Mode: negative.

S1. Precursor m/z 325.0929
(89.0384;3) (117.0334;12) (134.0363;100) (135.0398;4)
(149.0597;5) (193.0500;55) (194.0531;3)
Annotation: Best ion formula, uncertain: C15H17O8-. This spectrum alone may not be enough to confirm it. Collision energy 27.5.

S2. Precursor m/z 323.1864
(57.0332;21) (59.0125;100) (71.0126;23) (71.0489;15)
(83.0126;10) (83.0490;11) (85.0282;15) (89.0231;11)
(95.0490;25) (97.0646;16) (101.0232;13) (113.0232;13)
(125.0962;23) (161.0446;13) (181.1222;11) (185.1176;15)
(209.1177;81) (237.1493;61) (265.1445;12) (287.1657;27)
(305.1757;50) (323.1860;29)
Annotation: C18H27O5-; most likely C18H28O5 as [M-H]-. No structure assigned. Collision energy 27.5.

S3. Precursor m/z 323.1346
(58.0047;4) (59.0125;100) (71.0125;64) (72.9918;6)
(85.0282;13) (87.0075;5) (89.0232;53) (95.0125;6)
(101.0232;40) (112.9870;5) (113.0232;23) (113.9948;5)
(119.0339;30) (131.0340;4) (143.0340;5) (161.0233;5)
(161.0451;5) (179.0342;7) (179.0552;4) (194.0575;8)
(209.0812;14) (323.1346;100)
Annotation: Best ion formula, uncertain: C13H23O9-. This spectrum alone may not be enough to confirm it. Collision energy 27.5.

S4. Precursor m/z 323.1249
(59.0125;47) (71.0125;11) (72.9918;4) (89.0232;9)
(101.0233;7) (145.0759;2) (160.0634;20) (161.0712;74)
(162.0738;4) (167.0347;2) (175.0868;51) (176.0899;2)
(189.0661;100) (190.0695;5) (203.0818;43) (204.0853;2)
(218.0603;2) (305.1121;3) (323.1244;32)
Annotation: Mass differences fit C6H10O5 to 161.0712. Low-mass fragments fit 160.0634 C7H6N5-. Collision energy 27.5.

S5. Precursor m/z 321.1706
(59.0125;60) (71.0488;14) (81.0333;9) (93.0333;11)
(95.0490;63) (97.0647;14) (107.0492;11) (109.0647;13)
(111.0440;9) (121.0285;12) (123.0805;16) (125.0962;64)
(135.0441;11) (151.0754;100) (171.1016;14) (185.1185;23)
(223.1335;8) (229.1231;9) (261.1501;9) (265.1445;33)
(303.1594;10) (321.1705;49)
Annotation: Mass differences fit H2O to 303.1594. Collision energy 27.5.

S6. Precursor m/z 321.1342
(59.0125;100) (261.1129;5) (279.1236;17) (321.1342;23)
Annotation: C17H21O6-; most likely C17H22O6 as [M-H]-. No structure assigned. Collision energy 27.5.

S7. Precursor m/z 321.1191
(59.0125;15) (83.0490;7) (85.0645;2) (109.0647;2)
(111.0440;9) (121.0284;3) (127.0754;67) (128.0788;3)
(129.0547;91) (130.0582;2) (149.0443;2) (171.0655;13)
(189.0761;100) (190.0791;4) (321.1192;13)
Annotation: Best ion formula, uncertain: C13H21O9-. Collision energy 27.5.

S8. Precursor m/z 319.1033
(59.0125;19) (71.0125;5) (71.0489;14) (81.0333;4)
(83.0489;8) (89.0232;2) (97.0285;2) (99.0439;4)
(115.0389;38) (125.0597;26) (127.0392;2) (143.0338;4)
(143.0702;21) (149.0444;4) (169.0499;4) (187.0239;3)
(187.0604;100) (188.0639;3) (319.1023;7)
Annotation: Best ion formula, uncertain: C13H19O9-. Collision energy 27.5.

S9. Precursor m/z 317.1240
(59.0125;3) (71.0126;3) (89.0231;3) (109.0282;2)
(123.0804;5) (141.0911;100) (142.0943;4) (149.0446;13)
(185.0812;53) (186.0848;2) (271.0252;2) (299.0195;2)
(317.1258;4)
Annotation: Mass differences fit C5H8O4 to 185.0812, C6H8O6 to 141.0911. Collision energy 27.5.

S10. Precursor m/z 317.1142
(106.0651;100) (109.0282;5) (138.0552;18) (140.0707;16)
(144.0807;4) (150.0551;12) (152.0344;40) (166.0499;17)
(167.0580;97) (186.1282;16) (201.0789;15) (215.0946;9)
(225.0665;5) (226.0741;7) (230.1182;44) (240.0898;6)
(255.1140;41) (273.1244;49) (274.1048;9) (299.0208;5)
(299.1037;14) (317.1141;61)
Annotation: Mass differences fit H2O to 299.1037, CO2 to 273.1244. Low-mass fragments fit 167.0580 C6H7N4O2-. Collision energy 27.5.

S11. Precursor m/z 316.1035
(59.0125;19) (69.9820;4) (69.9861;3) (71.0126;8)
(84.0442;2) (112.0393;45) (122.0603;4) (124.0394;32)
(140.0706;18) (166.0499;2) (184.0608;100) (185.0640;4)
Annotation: Mass differences fit C5H8O4 to 184.0608, C6H8O6 to 140.0706. Collision energy 27.5.

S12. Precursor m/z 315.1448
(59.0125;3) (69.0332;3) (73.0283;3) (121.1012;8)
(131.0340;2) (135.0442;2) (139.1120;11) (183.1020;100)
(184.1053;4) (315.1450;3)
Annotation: Mass differences fit C5H8O4 to 183.1020, C6H8O6 to 139.1120. Collision energy 27.5.

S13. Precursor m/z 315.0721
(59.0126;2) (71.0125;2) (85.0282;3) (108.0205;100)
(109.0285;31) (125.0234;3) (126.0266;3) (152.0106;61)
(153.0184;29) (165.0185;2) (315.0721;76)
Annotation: Best ion formula, uncertain: C13H15O9-. This spectrum alone may not be enough to confirm it. Collision energy 27.5.

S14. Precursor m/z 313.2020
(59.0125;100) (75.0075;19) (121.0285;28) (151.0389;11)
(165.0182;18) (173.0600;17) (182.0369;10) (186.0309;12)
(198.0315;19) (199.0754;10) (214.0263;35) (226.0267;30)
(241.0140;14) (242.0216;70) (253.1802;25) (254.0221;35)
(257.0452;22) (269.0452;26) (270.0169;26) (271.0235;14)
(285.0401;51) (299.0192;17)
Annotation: Composition C17H29O5-; not identified further. Collision energy 27.5.

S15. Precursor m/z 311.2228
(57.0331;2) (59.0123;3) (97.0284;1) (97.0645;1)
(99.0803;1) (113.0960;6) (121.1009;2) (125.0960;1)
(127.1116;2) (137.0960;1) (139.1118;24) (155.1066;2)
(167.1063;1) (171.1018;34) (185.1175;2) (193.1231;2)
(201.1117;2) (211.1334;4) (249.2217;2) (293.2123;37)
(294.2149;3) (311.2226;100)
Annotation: Best ion formula, uncertain: C18H31O4-. This spectrum alone may not be enough to confirm it. Collision energy 27.5.

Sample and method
Species named by the depositors: Liriodendron chinense
Instrument: Q Exactive
Study: Reference metabolome of Liriodendron chinense, several tissues, redundant spectra removed
